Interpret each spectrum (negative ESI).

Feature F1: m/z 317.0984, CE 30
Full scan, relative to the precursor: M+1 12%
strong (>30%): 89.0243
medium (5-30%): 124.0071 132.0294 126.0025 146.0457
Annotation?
Best ion formula, uncertain: C12H17N2O8-. Observed at 0.8 min.
Assigned peaks: 89.0243 C3H5O3- | 132.0294 C4H6NO4- | 146.0457 C5H8NO4-

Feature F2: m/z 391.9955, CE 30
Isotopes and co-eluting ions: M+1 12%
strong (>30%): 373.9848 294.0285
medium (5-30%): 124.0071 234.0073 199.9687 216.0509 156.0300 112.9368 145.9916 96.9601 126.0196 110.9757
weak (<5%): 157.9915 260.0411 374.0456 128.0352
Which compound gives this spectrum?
Best ion formula, uncertain: C9H14NO12S2-. Observed at 0.8 min.
Assigned peaks: 96.9601 HO4S- | 110.9757 CH3O4S- | 112.9368 HO3S2- | 124.0071 C2H6NO3S- | 126.0196 C5H4NO3- | 128.0352 C5H6NO3- | 145.9916 C4H4NO3S- | 156.0300 C6H6NO4- | 157.9915 C5H4NO3S- | 216.0509 C8H10NO6- | 234.0073 C7H8NO6S- | 294.0285 C9H12NO8S- loss of H2O4S | 373.9848 C9H12NO11S2- loss of H2O

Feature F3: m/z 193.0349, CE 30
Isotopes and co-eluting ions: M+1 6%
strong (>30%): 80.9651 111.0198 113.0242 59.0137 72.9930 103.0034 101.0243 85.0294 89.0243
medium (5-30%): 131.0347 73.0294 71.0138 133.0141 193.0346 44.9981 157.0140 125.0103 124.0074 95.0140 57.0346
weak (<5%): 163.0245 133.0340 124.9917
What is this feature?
The ion is C6H9O7-. Observed at 0.8 min.
Assigned peaks: 44.9981 CHO2- | 57.0346 C3H5O- | 59.0137 C2H3O2- | 71.0138 C3H3O2- | 72.9930 C2HO3- | 73.0294 C3H5O2- | 85.0294 C4H5O2- | 89.0243 C3H5O3- | 95.0140 C5H3O2- loss of CH6O5 | 101.0243 C4H5O3- loss of C2H4O4 | 103.0034 C3H3O4- loss of C3H6O3 | 113.0242 C5H5O3- loss of CH4O4 | 131.0347 C5H7O4- loss of CH2O3 | 133.0141 C4H5O5- loss of C2H4O2 | 157.0140 C6H5O5- loss of 2 H2O | 163.0245 C5H7O6- loss of CH2O | 193.0346 precursor

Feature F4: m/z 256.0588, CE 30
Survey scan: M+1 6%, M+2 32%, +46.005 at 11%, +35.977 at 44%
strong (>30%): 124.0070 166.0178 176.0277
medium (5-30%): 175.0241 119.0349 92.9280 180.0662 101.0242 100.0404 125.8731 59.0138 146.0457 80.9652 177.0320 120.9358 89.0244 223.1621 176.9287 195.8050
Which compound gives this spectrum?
The ion is C8H15ClNO6-. This scan alone may not settle the call. Observed at 0.8 min.

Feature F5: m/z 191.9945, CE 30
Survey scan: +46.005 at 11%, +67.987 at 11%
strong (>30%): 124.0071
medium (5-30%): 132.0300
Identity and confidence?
[M-H+HCOONa]- of C2H7NO3S, probably Taurine, NCCS(=O)(=O)O. This ion alone may not settle the call. Observed at 0.8 min.
Assigned peaks: 124.0071 C2H6NO3S- taurine

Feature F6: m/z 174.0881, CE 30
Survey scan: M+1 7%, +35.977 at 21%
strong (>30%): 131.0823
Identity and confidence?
Ion C6H12N3O3-, likely [M-H]- of C6H13N3O3; structure open. This scan alone may not settle the call. Observed at 0.8 min.
Assigned peaks: 131.0823 C5H11N2O2- loss of HNCO
Ranked candidates for C6H13N3O3 [M-H]-: 0.15 Citrulline, NC(=O)NCCCC(N)C(=O)O | 0.85 other

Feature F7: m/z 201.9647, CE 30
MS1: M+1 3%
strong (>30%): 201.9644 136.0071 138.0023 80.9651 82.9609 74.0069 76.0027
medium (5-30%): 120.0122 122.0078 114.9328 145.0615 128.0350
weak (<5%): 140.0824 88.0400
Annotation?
Best ion formula, uncertain: C3H5FNO4S2-. Observed at 0.8 min.
Assigned peaks: 74.0069 C2H4NS- | 80.9651 HO3S- | 82.9609 FO2S- | 114.9328 FO2S2- loss of C3H5NO2 | 122.0078 C3H5FNOS- loss of SO3 | 138.0023 C3H5FNO2S- loss of O2S | 201.9644 precursor

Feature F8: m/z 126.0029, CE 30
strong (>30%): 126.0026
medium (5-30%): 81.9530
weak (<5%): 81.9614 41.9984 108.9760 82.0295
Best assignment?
Reads as inorganic or metal-containing ion. Observed at 0.8 min.

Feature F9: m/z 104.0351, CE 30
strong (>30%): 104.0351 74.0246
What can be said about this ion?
[M-H]- of C3H7NO3; best candidate, uncertain: SERINE, NC(CO)C(=O)O. Likely class: Carboxylic acids and derivatives. Observed at 0.8 min.
Assigned peaks: 74.0246 C2H4NO2- loss of CH2O | 104.0351 precursor
Ranked candidates for C3H7NO3 [M-H]-: 0.66 SERINE, NC(CO)C(=O)O | 0.08 2,3-dihydroxypropanamide, NC(=O)C(O)CO | 0.26 other

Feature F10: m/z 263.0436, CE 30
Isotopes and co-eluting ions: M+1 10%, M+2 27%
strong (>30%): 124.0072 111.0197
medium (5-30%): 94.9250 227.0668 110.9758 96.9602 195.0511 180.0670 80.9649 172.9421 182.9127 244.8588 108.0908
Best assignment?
The ion is C9H12ClN2O5-. Observed at 0.8 min.

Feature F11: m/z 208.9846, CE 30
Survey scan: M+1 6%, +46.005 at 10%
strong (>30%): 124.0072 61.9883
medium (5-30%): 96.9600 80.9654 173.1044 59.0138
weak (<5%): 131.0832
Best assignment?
No confident formula. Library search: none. Observed at 0.8 min.

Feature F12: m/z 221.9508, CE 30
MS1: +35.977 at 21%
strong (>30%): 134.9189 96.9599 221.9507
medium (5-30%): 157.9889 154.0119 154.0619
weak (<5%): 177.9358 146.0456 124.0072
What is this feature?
Reads as inorganic or metal-containing ion. Observed at 0.8 min.

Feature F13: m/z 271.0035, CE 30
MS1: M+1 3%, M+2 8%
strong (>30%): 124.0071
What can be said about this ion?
Best ion formula, uncertain: C4H12N2NaO6S2-. This ion alone may not settle the call. Observed at 0.8 min.
Assigned peaks: 124.0071 C2H6NO3S-

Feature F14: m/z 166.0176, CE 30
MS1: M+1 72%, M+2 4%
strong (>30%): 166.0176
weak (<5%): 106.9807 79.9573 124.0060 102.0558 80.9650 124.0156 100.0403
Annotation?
Mass differences fit C2H2O to 124.0060. No confident formula. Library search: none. Observed at 0.8 min.

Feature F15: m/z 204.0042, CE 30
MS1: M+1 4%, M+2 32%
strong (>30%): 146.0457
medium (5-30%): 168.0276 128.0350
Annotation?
Mass differences fit HCl to 168.0276. No confident formula. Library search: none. Observed at 0.8 min.

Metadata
Source: Mus musculus
Instrument: Thermo Orbitrap Exploris 120
Sample: material: ileal contents; dose: 0 mg/kg; treatment: saline control (gavage); time: 8 weeks; extract: 80% methanol-water; strain: C57BL/6J
Title: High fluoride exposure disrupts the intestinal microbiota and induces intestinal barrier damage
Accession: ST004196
